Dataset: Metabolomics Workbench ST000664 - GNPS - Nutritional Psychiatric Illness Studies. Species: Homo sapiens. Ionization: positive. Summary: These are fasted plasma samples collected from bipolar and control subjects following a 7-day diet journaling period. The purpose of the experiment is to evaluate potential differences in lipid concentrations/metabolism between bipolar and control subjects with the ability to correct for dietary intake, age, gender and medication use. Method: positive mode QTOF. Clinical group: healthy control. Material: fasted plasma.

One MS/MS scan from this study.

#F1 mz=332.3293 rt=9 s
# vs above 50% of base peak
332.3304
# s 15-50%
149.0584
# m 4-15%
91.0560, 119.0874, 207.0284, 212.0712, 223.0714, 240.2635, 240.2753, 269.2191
Ion formula probably C23H42N+.
